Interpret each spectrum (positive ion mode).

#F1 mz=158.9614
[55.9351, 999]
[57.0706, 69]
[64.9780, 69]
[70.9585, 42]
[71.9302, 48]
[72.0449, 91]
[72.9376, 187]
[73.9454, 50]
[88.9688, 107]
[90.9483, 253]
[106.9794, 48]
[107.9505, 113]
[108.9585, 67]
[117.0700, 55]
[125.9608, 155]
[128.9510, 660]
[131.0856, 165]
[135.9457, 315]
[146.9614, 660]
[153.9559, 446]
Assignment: Reads as inorganic or metal-containing ion. Eluted at 321 s.

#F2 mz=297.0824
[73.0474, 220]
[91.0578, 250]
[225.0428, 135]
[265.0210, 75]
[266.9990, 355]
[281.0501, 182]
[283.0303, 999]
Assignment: Reads as iron adduct ion (FeC10H25O4S+). Eluted at 422 s.

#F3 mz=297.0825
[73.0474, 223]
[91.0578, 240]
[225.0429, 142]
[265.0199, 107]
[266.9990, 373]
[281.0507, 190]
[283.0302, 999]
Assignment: Reads as iron adduct ion (FeC10H25O4S+). Eluted at 369 s.

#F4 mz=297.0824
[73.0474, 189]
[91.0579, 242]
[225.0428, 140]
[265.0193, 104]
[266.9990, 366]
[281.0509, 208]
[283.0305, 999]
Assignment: Reads as iron adduct ion (FeC10H25O4S+). Eluted at 455 s.

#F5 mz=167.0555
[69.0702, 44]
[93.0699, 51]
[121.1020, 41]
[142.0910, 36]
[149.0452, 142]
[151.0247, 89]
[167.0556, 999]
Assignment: C5H11O6+; most likely C5H10O6 as [M+H]+. No structure assigned. Eluted at 355 s.
Possible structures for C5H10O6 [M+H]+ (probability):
- Xylonic acid, O=C(O)C(O)C(O)C(O)CO 33%
- not listed 67%
Annotated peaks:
- 149.0452 C5H9O5+ (H2O lost)
- 151.0247 C4H7O6+ (CH4 lost)
- 167.0556 C5H11O6+ precursor

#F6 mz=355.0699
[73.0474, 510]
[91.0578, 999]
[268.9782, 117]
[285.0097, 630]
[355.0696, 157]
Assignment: Reads as siloxane background ion. Eluted at 489 s.

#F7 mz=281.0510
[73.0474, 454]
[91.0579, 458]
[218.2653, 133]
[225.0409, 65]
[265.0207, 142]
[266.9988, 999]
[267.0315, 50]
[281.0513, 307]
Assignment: Reads as siloxane background ion. Eluted at 424 s.

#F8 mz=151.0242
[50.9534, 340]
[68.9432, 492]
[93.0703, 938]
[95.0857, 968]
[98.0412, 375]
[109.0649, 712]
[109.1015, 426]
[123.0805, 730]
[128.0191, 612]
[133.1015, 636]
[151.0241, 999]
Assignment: Ion formula probably C4H7O6+. May be an in-source fragment. Some main peaks are unassigned, so the spectrum may be mixed. Eluted at 445 s.

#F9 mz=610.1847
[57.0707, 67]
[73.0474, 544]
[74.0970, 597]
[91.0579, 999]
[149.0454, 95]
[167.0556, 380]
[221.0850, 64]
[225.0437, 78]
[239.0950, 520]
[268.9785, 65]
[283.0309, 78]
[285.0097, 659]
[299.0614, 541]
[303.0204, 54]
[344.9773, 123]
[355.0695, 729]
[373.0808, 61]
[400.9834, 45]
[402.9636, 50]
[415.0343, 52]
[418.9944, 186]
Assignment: Reads as siloxane background ion. Eluted at 474 s.

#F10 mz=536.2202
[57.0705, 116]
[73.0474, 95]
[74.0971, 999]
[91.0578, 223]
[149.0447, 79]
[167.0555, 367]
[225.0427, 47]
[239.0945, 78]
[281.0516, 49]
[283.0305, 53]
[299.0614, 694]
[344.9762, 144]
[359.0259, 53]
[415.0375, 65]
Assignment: Reads as siloxane background ion. Eluted at 351 s.

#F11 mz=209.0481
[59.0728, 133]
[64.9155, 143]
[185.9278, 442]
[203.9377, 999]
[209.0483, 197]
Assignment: Reads as inorganic or metal-containing ion. This scan alone may not settle the call. Eluted at 350 s.

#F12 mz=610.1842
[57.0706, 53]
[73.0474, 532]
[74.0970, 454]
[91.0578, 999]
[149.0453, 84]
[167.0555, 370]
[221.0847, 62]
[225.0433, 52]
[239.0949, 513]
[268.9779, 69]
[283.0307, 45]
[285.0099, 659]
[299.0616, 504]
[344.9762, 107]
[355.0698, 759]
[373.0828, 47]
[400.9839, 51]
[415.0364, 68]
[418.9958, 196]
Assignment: Reads as siloxane background ion. Eluted at 383 s.

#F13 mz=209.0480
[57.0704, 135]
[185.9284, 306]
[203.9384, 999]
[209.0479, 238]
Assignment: Reads as inorganic or metal-containing ion. This scan alone may not settle the call. Eluted at 416 s.

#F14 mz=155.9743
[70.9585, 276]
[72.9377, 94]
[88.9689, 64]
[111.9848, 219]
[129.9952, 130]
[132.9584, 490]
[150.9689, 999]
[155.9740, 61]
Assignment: Reads as inorganic or metal-containing ion. Eluted at 397 s.

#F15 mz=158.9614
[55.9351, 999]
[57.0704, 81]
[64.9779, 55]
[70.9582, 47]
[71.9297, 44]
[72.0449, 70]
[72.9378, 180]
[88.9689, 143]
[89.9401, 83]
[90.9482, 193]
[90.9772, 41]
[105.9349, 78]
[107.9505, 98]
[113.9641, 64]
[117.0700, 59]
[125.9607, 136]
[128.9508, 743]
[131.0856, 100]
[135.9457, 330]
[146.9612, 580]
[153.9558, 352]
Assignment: Reads as inorganic or metal-containing ion. Eluted at 390 s.

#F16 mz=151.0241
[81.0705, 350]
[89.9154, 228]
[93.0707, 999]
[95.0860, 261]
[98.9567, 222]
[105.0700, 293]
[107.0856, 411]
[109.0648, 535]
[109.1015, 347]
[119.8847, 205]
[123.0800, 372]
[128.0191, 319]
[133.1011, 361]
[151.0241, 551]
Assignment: Ion formula probably C4H7O6+. May be an in-source fragment. Some main peaks are unassigned, so the spectrum may be mixed. Eluted at 421 s.

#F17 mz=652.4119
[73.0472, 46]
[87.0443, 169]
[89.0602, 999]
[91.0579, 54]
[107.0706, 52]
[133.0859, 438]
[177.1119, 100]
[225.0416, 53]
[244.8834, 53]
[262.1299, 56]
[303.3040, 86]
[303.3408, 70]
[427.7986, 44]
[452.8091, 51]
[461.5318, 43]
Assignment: Likely HO-PEG14-OH, OCCOCCOCCOCCOCCOCCOCCOCCOCCOCCOCCOCCOCCOCCO (C28H58O15, [M+NH4]+). Eluted at 351 s.
Possible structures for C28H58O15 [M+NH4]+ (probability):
- HO-PEG14-OH, OCCOCCOCCOCCOCCOCCOCCOCCOCCOCCOCCOCCOCCOCCO 84%
- not listed 16%
Annotated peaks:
- 87.0443 C4H7O2+
- 89.0602 C4H9O2+
- 107.0706 C4H11O3+
- 133.0859 C6H13O3+
- 177.1119 C8H17O4+
- 262.1299 C11H20NO6+
- 303.3040 C22H39+

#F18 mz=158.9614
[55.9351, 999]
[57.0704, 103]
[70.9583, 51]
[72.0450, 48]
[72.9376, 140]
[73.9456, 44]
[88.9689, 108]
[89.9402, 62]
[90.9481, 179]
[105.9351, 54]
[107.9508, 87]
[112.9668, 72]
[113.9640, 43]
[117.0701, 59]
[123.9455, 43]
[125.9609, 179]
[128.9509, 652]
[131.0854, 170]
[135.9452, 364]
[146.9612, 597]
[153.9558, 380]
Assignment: Reads as inorganic or metal-containing ion. Eluted at 348 s.

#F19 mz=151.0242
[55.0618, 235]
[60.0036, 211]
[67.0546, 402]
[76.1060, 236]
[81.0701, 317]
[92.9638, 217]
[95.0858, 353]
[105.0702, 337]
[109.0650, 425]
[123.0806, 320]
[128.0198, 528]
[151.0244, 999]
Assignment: Ion formula probably C4H7O6+. May be an in-source fragment. Some main peaks are unassigned, so the spectrum may be mixed. Eluted at 474 s.

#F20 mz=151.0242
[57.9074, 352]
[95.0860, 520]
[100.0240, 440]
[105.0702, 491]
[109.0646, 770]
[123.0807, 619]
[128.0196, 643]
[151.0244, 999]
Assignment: Ion formula probably C4H7O6+. May be an in-source fragment. Some main peaks are unassigned, so the spectrum may be mixed. Eluted at 346 s.

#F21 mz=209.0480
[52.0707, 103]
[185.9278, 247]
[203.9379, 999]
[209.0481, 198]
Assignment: Reads as inorganic or metal-containing ion. This scan alone may not settle the call. Eluted at 385 s.

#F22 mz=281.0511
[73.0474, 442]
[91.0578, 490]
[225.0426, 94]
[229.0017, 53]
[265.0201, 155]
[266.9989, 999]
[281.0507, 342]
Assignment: Reads as siloxane background ion. Eluted at 375 s.

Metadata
MS platform: Q Exactive HF
Run type: blank
Method: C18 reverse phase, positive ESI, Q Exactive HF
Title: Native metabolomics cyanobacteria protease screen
